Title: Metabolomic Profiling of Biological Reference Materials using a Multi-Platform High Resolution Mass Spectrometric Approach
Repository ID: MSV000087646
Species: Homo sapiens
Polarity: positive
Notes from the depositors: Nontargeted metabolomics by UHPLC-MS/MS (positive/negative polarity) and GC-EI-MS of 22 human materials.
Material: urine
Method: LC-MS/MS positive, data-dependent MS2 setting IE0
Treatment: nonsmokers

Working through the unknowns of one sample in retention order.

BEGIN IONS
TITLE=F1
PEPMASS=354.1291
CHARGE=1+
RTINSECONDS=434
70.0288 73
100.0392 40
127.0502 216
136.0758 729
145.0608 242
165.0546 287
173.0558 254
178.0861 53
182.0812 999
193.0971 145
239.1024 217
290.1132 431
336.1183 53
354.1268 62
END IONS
[M+H]+ of C15H19N3O7; a weak lead is Asp-Gly-Tyr, NC(CC(=O)O)C(=O)NCC(=O)NC(Cc1ccc(O)cc1)C(=O)O or something close to it. Confidence 0.60.
Assigned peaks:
  354.1268: precursor
  336.1183: C15H18N3O6+ (loss of H2O)
  290.1132: C14H16N3O4+ (loss of CH2O2 + H2O)
  239.1024: C11H15N2O4+
  193.0971: C10H13N2O2+
  182.0812: C9H12NO3+
  178.0861: C10H12NO2+
  173.0558: C6H9N2O4+
  165.0546: C9H9O3+
  145.0608: C5H9N2O3+
  136.0758: C8H10NO+
  127.0502: C5H7N2O2+
  100.0392: C4H6NO2+
  70.0288: C3H4NO+
Chance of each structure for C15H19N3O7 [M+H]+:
  0.60 Asp-Gly-Tyr, NC(CC(=O)O)C(=O)NCC(=O)NC(Cc1ccc(O)cc1)C(=O)O
  0.04 Gly-Asp-Tyr, NCC(=O)NC(CC(=O)O)C(=O)NC(Cc1ccc(O)cc1)C(=O)O
  0.36 not listed

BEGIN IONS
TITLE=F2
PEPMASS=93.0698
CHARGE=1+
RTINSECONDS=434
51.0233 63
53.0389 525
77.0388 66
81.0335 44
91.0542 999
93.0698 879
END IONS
The ion is C7H9+.

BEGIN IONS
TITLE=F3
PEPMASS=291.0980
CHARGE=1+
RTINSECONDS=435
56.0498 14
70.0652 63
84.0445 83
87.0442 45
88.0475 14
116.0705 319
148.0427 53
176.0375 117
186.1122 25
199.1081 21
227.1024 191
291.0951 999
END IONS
Candidate ion formulas, none certain: C14H15N2O5+ 0.36. By mass alone: 116.0705 C5H10NO2+, 87.0442 C4H7O2+, 84.0445 C4H6NO+, 70.0652 C4H8N+. Commonly read as 84.0445 (glutamate or glutamine fragment), 70.0652 (proline immonium), though other structures fit.

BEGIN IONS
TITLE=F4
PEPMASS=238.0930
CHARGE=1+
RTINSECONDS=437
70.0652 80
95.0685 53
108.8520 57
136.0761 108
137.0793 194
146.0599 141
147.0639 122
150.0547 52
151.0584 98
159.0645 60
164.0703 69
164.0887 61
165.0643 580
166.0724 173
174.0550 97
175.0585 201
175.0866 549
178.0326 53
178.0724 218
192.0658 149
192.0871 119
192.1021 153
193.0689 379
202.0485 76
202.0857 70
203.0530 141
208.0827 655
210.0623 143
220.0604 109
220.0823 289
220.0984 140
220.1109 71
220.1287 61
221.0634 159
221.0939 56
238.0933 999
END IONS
Tentatively Sepiapterin, CC(O)C(=O)C1=Nc2c([nH]c(N)nc2=O)NC1 (C9H11N5O3, [M+H]+).

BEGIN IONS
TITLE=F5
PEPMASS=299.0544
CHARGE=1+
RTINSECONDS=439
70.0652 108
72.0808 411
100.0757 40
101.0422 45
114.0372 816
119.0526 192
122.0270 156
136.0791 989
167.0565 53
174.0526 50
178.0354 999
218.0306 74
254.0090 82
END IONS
Tentatively Sulforaphane-cysteine, C[S+]([O-])CCCCNC(=S)SCC(N)C(=O)O (C9H18N2O3S3, [M+H]+). Likely class: Carboxylic acids and derivatives. Confidence 0.53.
Assigned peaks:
  218.0306: C8H12NO2S2+ (loss of CH7NOS)
  178.0354: C6H12NOS2+
  167.0565: C6H15OS2+
  136.0791: C5H14NOS+
  122.0270: C3H8NO2S+
  119.0526: C5H11OS+
  114.0372: C5H8NS+
  101.0422: C5H9S+
  100.0757: C5H10NO+
  72.0808: C4H10N+
  70.0652: C4H8N+
Chance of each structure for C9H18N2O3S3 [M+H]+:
  0.53 Sulforaphane-cysteine, C[S+]([O-])CCCCNC(=S)SCC(N)C(=O)O
  0.47 not listed

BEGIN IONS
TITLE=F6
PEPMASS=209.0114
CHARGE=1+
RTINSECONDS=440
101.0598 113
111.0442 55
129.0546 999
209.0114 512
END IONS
Ion formula probably C6H9O6S+. Confidence 0.81.
Assigned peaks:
  209.0114: precursor
  129.0546: C6H9O3+ (loss of SO3)
  111.0442: C6H7O2+ (loss of H2O4S)
  101.0598: C5H9O2+

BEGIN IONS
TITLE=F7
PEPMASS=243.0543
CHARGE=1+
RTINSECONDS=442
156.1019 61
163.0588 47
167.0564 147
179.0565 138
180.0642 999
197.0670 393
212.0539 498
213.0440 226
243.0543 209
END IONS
Ion formula probably C8H11N4O3S+. Confidence 0.61.
Assigned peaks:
  243.0543: precursor
  213.0440: C7H9N4O2S+ (loss of CH2O)
  197.0670: C7H9N4O3+ (loss of CH2S)
  180.0642: C7H8N4O2+•
  179.0565: C7H7N4O2+ (loss of CH4OS)
  167.0564: C6H7N4O2+ (loss of C2H4OS)

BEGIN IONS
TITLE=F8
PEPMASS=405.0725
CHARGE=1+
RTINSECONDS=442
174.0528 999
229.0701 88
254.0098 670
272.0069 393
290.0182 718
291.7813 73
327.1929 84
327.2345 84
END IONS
Candidate ion formulas, none certain: C16H18N2NaO7S+ 0.59. Top candidate: [M+Na]+ of C16H18N2O7S. If C16H18N2NaO7S+: peaks explained: 254.0098 C8H9NNaO5S+, 229.0701 C10H13O6+, 174.0528 C8H9NNaO2+.

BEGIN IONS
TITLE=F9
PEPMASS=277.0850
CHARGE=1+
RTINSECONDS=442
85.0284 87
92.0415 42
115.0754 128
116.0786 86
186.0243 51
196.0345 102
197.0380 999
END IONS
Ion formula probably C10H17N2O5S+. A better scan would help confirm this. Confidence 0.75.
Assigned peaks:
  197.0380: C8H9N2O2S+ (loss of C2H8O3)
  115.0754: C6H11O2+
  85.0284: C4H5O2+

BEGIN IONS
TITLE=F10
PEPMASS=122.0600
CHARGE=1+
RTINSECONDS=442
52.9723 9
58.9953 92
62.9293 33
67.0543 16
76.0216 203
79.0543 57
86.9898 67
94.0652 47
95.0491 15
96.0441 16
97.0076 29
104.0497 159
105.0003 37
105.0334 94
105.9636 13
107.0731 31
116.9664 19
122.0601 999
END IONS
Likely formula C7H7NO ([M+H]+, ion C7H8NO+).

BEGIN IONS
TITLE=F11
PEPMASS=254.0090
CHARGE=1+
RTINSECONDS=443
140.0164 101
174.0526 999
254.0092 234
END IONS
[M+Na]+ of C8H9NO5S; a weak lead is Paracetamol sulfate, CC(=O)Nc1ccc(OS(=O)(=O)O)cc1 or something close to it. Confidence 0.52.
Assigned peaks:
  254.0092: precursor
  174.0526: C8H9NNaO2+ (loss of SO3)
  140.0164: C6H6NOS+
Chance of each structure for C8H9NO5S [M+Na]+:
  0.41 Paracetamol sulfate, CC(=O)Nc1ccc(OS(=O)(=O)O)cc1
  0.59 not listed

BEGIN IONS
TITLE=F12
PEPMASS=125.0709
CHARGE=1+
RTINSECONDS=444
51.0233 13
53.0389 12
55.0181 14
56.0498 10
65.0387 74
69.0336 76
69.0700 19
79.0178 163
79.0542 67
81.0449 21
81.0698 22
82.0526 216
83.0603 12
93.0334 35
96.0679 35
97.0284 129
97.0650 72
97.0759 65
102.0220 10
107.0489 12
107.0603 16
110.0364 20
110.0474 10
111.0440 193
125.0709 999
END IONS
Likely formula C6H8N2O ([M+H]+, ion C6H9N2O+). Confidence 0.74.
Assigned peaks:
  125.0709: precursor
  107.0603: C6H7N2+ (loss of H2O)
  97.0759: C5H9N2+ (loss of CO)
  83.0603: C4H7N2+ (loss of C2H2O)
  81.0449: C4H5N2+ (loss of C2H4O)
  79.0178: C5H3O+ (loss of CH6N2)
  69.0700: C5H9+ (loss of CN2O)
  69.0336: C4H5O+ (loss of C2H4N2)
  65.0387: C5H5+ (loss of CH4N2O)
  56.0498: C3H6N+ (loss of C3H3NO)
  55.0181: C3H3O+ (loss of C3H6N2)
  53.0389: C4H5+ (loss of C2H4N2O)
  51.0233: C4H3+ (loss of C2H6N2O)

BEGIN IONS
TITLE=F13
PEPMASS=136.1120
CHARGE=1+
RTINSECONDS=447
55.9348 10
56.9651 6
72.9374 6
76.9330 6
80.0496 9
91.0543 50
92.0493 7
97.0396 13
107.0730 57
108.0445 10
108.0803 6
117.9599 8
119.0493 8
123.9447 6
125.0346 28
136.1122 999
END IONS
The ion is C9H14N+. Likely class: Benzene and substituted derivatives. A better scan would help confirm this. Confidence 0.98.
Assigned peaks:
  136.1122: precursor
  108.0803: C7H10N+ (loss of C2H4)
  107.0730: C7H9N+•
  92.0493: C6H6N+ (loss of C3H8)
  91.0543: C7H7+ (loss of C2H7N)
  80.0496: C5H6N+ (loss of C4H8)

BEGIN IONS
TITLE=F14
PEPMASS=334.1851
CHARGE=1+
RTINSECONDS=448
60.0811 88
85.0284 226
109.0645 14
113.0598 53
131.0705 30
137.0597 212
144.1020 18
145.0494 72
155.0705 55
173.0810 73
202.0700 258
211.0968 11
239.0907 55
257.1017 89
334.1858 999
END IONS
The ion is C15H28NO7+. Confidence 1.00.
Assigned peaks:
  334.1858: precursor
  257.1017: C12H17O6+ (loss of C3H11NO)
  239.0907: C12H15O5+ (loss of C3H13NO2)
  173.0810: C8H13O4+
  155.0705: C8H11O3+
  145.0494: C6H9O4+
  144.1020: C7H14NO2+
  137.0597: C8H9O2+
  131.0705: C6H11O3+
  113.0598: C6H9O2+
  109.0645: C7H9O+
  85.0284: C4H5O2+
  60.0811: C3H10N+

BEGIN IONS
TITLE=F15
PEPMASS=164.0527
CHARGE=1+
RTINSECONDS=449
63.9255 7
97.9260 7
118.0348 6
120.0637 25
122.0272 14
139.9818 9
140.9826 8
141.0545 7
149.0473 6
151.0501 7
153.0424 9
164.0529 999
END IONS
Neutral losses: CO2 to 120.0637.

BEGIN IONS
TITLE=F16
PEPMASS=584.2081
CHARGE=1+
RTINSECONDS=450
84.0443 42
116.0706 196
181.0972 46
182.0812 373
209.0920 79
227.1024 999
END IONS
Ion formula probably C25H34N3O13+. Likely class: Carboxylic acids and derivatives. Confidence 0.73.
Assigned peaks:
  227.1024: C10H15N2O4+
  209.0920: C10H13N2O3+
  182.0812: C9H12NO3+
  181.0972: C9H13N2O2+
  116.0706: C5H10NO2+
  84.0443: C4H6NO+
